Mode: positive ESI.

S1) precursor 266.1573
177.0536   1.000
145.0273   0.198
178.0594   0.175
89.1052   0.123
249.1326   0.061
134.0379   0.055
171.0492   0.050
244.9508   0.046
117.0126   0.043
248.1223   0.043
Tentatively Feruloylputrescine, COc1cc(C=CC(=O)NCCCCN)ccc1O or a related isomer (C14H20N2O3, [M+H]+). What was isolated is the M+1 isotope of that ion. Retention time: 81 s.

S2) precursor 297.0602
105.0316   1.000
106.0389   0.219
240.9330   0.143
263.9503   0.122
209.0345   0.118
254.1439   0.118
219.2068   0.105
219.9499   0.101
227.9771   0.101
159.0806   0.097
Tentative composition C13H13O8+. This scan alone may not settle the call. Much of the strong signal is not assigned to this ion. Retention time: 84 s.

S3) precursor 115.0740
115.0749   1.000 precursor
97.0648   0.695 C6H9O+ loss of H2O
90.9469   0.163
108.9572   0.088
98.0649   0.076
Tentative composition C6H11O2+. Retention time: 93 s.

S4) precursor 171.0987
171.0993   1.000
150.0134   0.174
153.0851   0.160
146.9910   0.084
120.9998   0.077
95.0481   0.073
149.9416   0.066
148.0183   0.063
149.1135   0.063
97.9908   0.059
Composition C7H16NaO3+; not identified further. Another ion of the same compound would help confirm this. Retention time: 95 s.

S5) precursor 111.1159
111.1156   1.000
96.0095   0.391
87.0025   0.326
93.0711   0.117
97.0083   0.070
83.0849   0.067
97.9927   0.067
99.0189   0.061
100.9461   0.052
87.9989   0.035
Tentative composition C8H15+. This scan alone may not settle the call. Retention time: 109 s.

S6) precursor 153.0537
153.0547   1.000 precursor
125.0602   0.633 C7H9O2+ loss of CO
111.0448   0.108 C6H7O2+ loss of C2H2O
131.0478   0.093
140.0608   0.093
102.9487   0.089
135.0836   0.089
133.9223   0.070
113.9639   0.062
131.9728   0.058
[M+H]+ of C8H8O3; best candidate, uncertain: 3-Hydroxyphenylacetic acid, O=C(O)Cc1cccc(O)c1. Retention time: 116 s.
Structure candidates for C8H8O3 [M+H]+, most likely first: 3-Hydroxyphenylacetic acid, O=C(O)Cc1cccc(O)c1, p=56%; something else, p=44%

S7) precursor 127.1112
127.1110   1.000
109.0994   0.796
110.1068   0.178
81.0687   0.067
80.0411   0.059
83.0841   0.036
Composition C8H15O+; not identified further. This scan alone may not settle the call. Retention time: 121 s.

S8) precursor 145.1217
127.1112   1.000 C8H15O+ loss of H2O
109.1008   0.957 C8H13+ loss of 2 H2O
145.1203   0.131 precursor
128.1132   0.079
84.9574   0.071
79.0511   0.042
122.0172   0.040
83.0882   0.038
131.9583   0.029
C8H17O2+; most likely C8H16O2 as [M+H]+. No structure assigned. Retention time: 121 s.
Structure candidates for C8H16O2 [M+H]+, most likely first: Tetrahydro-2,5-dimethyl-2H-pyranmethanol, CC1CCC(C)(CO)OC1, p=13%; something else, p=87%

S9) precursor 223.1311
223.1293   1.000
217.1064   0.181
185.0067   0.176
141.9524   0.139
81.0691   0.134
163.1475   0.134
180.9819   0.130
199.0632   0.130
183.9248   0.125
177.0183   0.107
Tentative composition C11H20NaO3+. Another ion of the same compound would help confirm this. Much of the strong signal is not assigned to this ion. Retention time: 132 s.

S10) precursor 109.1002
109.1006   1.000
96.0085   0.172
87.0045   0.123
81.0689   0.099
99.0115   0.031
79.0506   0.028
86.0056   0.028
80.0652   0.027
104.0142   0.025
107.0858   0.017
Tentative composition C8H13+. This scan alone may not settle the call. Retention time: 133 s.

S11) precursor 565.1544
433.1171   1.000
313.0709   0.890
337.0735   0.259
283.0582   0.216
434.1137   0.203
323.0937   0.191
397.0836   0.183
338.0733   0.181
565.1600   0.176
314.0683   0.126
C26H29O14+; most likely C26H28O14 as [M+H]+. No structure assigned. Retention time: 136 s.

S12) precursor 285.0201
156.0104   1.000 C6H6NO2S+
285.0198   0.519 precursor
108.0433   0.169 C6H6NO+
157.0122   0.161
130.0142   0.055
245.0449   0.041
258.0518   0.034
235.0237   0.031
167.1045   0.026
263.9021   0.026
[M+H]+ of C10H9ClN4O2S; best candidate, uncertain: Sulfaclozine, Nc1ccc(S(=O)(=O)Nc2cncc(Cl)n2)cc1. Class: Benzene and substituted derivatives. This scan alone may not settle the call. Retention time: 136 s.
Structure candidates for C10H9ClN4O2S [M+H]+, most likely first: Sulfaclozine, Nc1ccc(S(=O)(=O)Nc2cncc(Cl)n2)cc1, p=52%; Sulfachloropyridazine, Nc1ccc(S(=O)(=O)Nc2ccc(Cl)nn2)cc1, p=33%; something else, p=15%

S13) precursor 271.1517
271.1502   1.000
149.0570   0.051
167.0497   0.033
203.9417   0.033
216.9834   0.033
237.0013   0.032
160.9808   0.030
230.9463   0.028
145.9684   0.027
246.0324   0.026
Tentative composition C12H24NaO5+. Another ion of the same compound would help confirm this. Retention time: 142 s.

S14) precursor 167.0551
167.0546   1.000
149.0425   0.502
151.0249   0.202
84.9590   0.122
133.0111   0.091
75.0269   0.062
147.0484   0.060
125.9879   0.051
Tentative composition C5H11O6+. This scan alone may not settle the call. Retention time: 145 s.

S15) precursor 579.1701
271.0603   1.000 C15H11O5+
433.1131   0.430 C21H21O10+
272.0613   0.150
579.1672   0.123 precursor
434.1185   0.098
435.1162   0.023
Tentatively Isorhoifolin, CC1OC(OCC2OC(Oc3cc(O)c4c(=O)cc(-c5ccc(O)cc5)oc4c3)C(O)C(O)C2O)C(O)C(O)C1O or a related isomer (C27H30O14, [M+H]+). Retention time: 160 s.
Structure candidates for C27H30O14 [M+H]+, most likely first: Isorhoifolin, CC1OC(OCC2OC(Oc3cc(O)c4c(=O)cc(-c5ccc(O)cc5)oc4c3)C(O)C(O)C2O)C(O)C(O)C1O, p=68%; something else, p=32%

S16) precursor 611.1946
303.0862   1.000 C16H15O6+
301.0697   0.639 C16H13O6+
463.1195   0.292 C22H23O11+
153.0174   0.251 C7H5O4+
304.0865   0.220
85.0291   0.170 C4H5O2+
609.1768   0.170
302.0739   0.149
465.1361   0.142 C22H25O11+
464.1312   0.112
Tentatively Hesperidin, COc1ccc(C2CC(=O)c3c(O)cc(OC4OC(COC5OC(C)C(O)C(O)C5O)C(O)C(O)C4O)cc3O2)cc1O or a related isomer (C28H34O15, [M+H]+). Retention time: 166 s.
Structure candidates for C28H34O15 [M+H]+, most likely first: Hesperidin, COc1ccc(C2CC(=O)c3c(O)cc(OC4OC(COC5OC(C)C(O)C(O)C5O)C(O)C(O)C4O)cc3O2)cc1O, p=64%; Clematin, COc1cc(C2CC(=O)c3c(O)cc(OC4OC(COC5OC(C)C(O)C(O)C5O)C(O)C(O)C4O)cc3O2)ccc1O, p=4%; Neohesperidin, COc1ccc(C2CC(=O)c3c(O)cc(OC4OC(CO)C(O)C(O)C4OC4OC(C)C(O)C(O)C4O)cc3O2)cc1O, p=4%; COc1ccc(C=CC(=O)c2c(O)cc(OC3OC(CO)C(O)C(O)C3OC3OC(C)C(O)C(O)C3O)cc2O)cc1O, p=3%; something else, p=25%

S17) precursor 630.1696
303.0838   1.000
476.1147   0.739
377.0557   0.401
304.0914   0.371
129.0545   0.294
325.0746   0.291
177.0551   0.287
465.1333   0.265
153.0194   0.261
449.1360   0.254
Ranked ion formulas (unconfirmed): C26H32NO17+, score 0.12. Retention time: 168 s.

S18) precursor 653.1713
347.0741   1.000 C17H15O8+
348.0778   0.453
332.0557   0.263
127.0386   0.250 C6H7O3+
205.0721   0.190
145.0472   0.173
337.1169   0.123
331.0555   0.113
450.4122   0.100
156.9802   0.093
C29H33O17+; most likely C29H32O17 as [M+H]+. No structure assigned. Retention time: 177 s.

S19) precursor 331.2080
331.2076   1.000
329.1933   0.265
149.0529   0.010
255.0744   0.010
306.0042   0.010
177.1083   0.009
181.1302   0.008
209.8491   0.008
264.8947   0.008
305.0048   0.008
Tentative composition C15H32NaO6+. Another ion of the same compound would help confirm this. Retention time: 183 s.

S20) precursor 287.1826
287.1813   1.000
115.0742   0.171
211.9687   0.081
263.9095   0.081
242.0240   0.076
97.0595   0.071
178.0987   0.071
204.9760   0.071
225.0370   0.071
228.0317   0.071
Composition C13H28NaO5+; not identified further. Another ion of the same compound would help confirm this. Retention time: 184 s.

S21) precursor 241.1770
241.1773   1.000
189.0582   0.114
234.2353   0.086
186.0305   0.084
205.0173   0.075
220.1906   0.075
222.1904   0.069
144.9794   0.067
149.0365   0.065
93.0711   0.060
Composition C12H26NaO3+; not identified further. Another ion of the same compound would help confirm this. Retention time: 221 s.

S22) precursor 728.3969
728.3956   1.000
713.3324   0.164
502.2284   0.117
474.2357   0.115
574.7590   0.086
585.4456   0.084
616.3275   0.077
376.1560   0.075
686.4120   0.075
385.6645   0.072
Tentative composition C36H54N7O9+. This scan alone may not settle the call. Retention time: 235 s.
Structure candidates for C36H53N7O9 [M+H]+, most likely first: CC(C)CC1NC(=O)C(Cc2ccc(O)cc2)NC(=O)CNC(=O)C(CO)NC(=O)C2CCCN2C(=O)C2CCCN2C(=O)C(CC(C)C)NC1=O, p=13%; Citrusin III, CC(C)CC1NC(=O)C2CCCN2C(=O)C(CO)NC(=O)CNC(=O)C(Cc2ccc(O)cc2)NC(=O)C2CCCN2C(=O)C(CC(C)C)NC1=O, p=6%; something else, p=81%

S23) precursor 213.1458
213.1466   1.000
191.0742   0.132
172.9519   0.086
Composition C10H22NaO3+; not identified further. Another ion of the same compound would help confirm this. Retention time: 238 s.

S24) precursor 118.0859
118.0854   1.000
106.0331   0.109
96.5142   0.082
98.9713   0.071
Tentative composition C5H12NO2+. This scan alone may not settle the call. Retention time: 246 s.

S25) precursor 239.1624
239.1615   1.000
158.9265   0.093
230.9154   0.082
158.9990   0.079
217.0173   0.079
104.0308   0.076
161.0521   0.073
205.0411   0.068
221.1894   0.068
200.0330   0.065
Composition C12H24NaO3+; not identified further. Another ion of the same compound would help confirm this. Retention time: 258 s.

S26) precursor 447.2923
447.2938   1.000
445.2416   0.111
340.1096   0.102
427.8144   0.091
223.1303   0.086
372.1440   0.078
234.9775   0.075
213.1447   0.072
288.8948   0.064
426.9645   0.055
Tentative composition C21H44NaO8+. Another ion of the same compound would help confirm this. Retention time: 260 s.

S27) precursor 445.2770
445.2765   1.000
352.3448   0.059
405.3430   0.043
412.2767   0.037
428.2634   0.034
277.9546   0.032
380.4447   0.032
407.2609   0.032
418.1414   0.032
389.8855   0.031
Tentative composition C21H42NaO8+. Another ion of the same compound would help confirm this. Retention time: 263 s.

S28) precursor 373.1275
373.1279   1.000 precursor
343.0804   0.389 C18H15O7+ loss of C2H6
344.0847   0.069
357.0976   0.054 C19H17O7+ loss of CH4
315.0876   0.038 C17H15O6+ loss of C3H6O
181.0181   0.035
358.0980   0.035
313.0649   0.031
165.0567   0.029
232.9918   0.028
C20H21O7+; most likely C20H20O7 as [M+H]+. No structure assigned. Class: Flavonoids. Retention time: 270 s.

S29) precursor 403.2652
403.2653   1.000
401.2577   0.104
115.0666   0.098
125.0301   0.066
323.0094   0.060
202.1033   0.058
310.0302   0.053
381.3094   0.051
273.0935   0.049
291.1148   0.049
Tentative composition C19H40NaO7+. Another ion of the same compound would help confirm this. Retention time: 272 s.

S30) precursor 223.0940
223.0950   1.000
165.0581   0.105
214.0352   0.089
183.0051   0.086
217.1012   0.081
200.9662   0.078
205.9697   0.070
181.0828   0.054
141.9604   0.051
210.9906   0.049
Composition C10H16NaO4+; not identified further. Another ion of the same compound would help confirm this. Retention time: 273 s.

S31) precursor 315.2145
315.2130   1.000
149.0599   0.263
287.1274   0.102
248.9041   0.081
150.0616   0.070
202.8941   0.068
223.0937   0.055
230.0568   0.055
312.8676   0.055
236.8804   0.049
Composition C15H32NaO5+; not identified further. Another ion of the same compound would help confirm this. Retention time: 274 s.

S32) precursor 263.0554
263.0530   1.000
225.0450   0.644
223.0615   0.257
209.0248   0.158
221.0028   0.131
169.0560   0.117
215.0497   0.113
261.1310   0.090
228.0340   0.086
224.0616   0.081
Reads as siloxane background ion. This scan alone may not settle the call. Retention time: 286 s.

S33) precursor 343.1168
343.1162   1.000 precursor
313.0716   0.516 C17H13O6+ loss of C2H6
330.0750   0.101
328.1032   0.080
264.0746   0.063
297.0640   0.054
165.9000   0.051
262.0734   0.051
284.0680   0.048
135.0439   0.047 C8H7O2+
Tentative composition C19H19O6+. Retention time: 295 s.

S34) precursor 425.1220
425.1223   1.000 precursor
395.0715   0.178 C19H16NaO8+ loss of C2H6
396.0800   0.154
201.0394   0.101 C8H9O6+
369.0776   0.095
317.8848   0.083
313.0968   0.059
246.8786   0.053
329.9051   0.047
362.9336   0.047
C21H22NaO8+; most likely C21H22O8 as [M+Na]+. No structure assigned. Class: Flavonoids. Retention time: 316 s.
Structure candidates for C21H22O8 [M+Na]+, most likely first: COc1ccc(OC)c(-c2cc(=O)c3c(OC)c(OC)c(OC)c(OC)c3o2)c1, p=14%; something else, p=86%

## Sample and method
Sample origin: Citrus sinensis
Mass spectrometer: maXis 4G
Study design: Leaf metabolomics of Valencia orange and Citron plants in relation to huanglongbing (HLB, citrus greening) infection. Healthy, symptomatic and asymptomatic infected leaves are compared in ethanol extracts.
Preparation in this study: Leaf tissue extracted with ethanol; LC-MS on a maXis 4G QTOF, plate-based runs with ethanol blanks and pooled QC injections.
Material: leaf
Strain: Valencia orange
Extract: ethanol
Study: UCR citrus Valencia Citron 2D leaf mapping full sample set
